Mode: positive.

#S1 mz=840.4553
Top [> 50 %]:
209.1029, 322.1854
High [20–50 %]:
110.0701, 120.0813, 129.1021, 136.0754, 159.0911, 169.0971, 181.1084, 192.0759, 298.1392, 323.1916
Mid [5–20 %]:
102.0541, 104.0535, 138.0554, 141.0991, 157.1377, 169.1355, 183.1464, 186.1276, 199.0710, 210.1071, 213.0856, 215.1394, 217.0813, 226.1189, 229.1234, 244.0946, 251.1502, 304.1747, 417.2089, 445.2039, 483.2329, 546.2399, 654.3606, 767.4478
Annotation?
Fragments with one fitting formula: 102.0541 C4H8NO2+. No confident formula. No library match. It comes off at 358 s.

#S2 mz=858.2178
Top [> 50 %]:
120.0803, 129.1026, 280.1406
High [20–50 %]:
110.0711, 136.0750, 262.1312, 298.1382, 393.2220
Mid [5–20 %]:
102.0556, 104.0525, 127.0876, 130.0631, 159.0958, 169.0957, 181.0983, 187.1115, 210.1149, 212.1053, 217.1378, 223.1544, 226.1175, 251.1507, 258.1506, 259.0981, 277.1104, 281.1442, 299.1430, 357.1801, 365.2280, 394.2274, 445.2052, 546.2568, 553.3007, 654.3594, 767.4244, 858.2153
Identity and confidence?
Fragments with one fitting formula: 127.0876 C6H11N2O+, 102.0556 C4H8NO2+. No confident formula. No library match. It comes off at 360 s.

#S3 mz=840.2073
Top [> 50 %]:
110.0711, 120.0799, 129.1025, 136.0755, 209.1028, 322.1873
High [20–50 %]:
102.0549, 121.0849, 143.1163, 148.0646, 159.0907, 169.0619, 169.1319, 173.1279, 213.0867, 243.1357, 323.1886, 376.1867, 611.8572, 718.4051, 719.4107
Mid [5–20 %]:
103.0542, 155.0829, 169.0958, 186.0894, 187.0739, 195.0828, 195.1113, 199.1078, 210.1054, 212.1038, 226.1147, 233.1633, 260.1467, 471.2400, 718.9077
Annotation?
Fragments with one fitting formula: 103.0542 C8H7+, 102.0549 C4H8NO2+. No confident formula. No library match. It comes off at 360 s.

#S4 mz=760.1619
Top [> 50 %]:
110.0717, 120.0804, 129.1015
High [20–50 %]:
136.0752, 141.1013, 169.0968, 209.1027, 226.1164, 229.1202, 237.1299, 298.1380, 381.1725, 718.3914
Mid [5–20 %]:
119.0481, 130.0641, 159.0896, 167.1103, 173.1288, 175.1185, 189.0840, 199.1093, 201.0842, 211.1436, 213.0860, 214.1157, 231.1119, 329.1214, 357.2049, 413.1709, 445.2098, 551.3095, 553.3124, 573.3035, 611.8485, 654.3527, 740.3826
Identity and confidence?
No confident formula. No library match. It comes off at 363 s.

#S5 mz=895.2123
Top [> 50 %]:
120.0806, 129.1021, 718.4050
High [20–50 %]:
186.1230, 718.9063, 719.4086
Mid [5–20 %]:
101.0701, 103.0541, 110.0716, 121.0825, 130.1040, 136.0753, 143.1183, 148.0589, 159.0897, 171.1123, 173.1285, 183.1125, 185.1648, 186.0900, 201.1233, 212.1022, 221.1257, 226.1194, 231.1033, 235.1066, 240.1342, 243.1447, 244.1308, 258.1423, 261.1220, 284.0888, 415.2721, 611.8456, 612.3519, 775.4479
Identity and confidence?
Fragments with one fitting formula: 103.0541 C8H7+, 101.0701 C4H9N2O+. No confident formula. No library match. It comes off at 364 s.

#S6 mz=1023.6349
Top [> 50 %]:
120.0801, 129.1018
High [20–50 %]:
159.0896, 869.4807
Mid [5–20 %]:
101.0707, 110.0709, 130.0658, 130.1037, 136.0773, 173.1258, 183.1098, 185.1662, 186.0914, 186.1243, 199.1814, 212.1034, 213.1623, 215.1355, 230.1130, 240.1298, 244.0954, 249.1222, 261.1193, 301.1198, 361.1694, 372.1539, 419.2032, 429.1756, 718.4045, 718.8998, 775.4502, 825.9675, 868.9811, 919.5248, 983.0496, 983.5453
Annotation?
Fragments with one fitting formula: 130.0658 C9H8N+, 101.0707 C4H9N2O+. Commonly read as 130.0658 (indole methylene), though other structures fit. No confident formula. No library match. It comes off at 364 s.

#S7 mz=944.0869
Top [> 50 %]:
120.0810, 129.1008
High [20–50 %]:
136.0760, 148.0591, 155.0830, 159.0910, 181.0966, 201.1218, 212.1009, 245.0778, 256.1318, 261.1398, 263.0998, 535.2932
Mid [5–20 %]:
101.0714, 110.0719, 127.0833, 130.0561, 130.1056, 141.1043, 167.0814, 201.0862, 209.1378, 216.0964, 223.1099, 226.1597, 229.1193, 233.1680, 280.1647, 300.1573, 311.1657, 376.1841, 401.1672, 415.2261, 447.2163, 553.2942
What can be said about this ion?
Fragments with one fitting formula: 101.0714 C4H9N2O+. No confident formula. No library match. It comes off at 365 s.

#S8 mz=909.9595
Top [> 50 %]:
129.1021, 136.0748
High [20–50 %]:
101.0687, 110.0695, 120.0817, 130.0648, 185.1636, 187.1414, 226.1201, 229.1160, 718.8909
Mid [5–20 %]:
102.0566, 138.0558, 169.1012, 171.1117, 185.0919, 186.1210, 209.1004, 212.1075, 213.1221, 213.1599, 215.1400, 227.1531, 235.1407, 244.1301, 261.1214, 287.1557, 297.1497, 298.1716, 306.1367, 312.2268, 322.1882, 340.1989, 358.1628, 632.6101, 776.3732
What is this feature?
Fragments with one fitting formula: 169.1012 C13H13+, 138.0558 C7H8NO2+, 130.0648 C9H8N+. Commonly read as 130.0648 (indole methylene), though other structures fit. No confident formula. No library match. It comes off at 365 s.

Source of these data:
Sample origin: Homo sapiens
Acquired on: maXis
Material: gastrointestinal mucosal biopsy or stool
Method: aqueous extract, maXis
Data set: Human dataset
Keywords: Human, Gastrointestinal tract
